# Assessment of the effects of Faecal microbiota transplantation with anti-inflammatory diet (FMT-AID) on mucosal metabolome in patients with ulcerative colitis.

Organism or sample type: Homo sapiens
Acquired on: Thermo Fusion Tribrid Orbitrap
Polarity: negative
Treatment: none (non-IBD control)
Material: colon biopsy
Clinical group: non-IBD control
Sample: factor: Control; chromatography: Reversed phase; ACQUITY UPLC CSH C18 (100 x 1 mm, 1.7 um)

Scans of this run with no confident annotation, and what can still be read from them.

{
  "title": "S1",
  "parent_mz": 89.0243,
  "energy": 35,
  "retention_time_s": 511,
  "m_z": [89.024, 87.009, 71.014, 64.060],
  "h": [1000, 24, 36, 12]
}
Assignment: Tentative composition C3H5O3-.

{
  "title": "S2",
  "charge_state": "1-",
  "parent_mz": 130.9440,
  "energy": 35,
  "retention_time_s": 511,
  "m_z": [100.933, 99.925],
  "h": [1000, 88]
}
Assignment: Likely inorganic or metal-containing ion.

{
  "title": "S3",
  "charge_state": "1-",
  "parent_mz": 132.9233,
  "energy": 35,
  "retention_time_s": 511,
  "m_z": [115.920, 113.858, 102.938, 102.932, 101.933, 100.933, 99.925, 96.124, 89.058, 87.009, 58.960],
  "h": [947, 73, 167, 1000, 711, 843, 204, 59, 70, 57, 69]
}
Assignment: Likely inorganic or metal-containing ion.

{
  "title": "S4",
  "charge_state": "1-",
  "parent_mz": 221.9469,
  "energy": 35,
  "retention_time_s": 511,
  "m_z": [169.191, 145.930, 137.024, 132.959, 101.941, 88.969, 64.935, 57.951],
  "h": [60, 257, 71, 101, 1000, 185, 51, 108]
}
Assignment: Likely inorganic or metal-containing ion.

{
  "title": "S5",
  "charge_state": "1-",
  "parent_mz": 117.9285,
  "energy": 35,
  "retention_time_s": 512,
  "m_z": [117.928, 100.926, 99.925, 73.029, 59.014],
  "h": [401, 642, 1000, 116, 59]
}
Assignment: Likely inorganic or metal-containing ion.

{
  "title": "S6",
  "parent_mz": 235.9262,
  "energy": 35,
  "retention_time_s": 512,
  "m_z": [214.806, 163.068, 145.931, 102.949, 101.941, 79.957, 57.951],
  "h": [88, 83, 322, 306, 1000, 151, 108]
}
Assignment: Likely inorganic or metal-containing ion.

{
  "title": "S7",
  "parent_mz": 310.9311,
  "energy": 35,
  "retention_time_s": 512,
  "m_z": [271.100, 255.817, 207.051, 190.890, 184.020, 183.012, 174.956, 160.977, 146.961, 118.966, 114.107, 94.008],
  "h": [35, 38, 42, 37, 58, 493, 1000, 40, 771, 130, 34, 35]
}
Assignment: Likely inorganic or metal-containing ion.

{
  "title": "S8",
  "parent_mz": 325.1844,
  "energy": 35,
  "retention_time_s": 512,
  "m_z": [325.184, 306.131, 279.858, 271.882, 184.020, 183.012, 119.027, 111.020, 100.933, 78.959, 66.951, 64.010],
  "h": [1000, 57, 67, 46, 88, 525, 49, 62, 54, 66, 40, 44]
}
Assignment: C18H29O3S-; most likely C18H30O3S as [M-H]-. No structure assigned. A better scan would help confirm this.
Assigned peaks: 183.012 C8H7O3S-; 184.020 C8H8O3S-•; 325.184 C18H29O3S- precursor
Candidates for C18H30O3S [M-H]-, with the chance of each: Dodecylbenzenesulfonic acid, CCCCCCCCCCCCc1ccc(S(=O)(=O)O)cc1 (29%); 4-dodecan-2-ylbenzenesulfonic acid, CCCCCCCCCCC(C)c1ccc(S(=O)(=O)O)cc1 (13%); 4-dodecan-3-ylbenzenesulfonic acid, CCCCCCCCCC(CC)c1ccc(S(=O)(=O)O)cc1 (11%); 4-dodecan-4-ylbenzenesulfonic acid, CCCCCCCCC(CCC)c1ccc(S(=O)(=O)O)cc1 (4%); 4-dodecan-6-ylbenzenesulfonic acid, CCCCCCC(CCCCC)c1ccc(S(=O)(=O)O)cc1 (3%); other (40%)
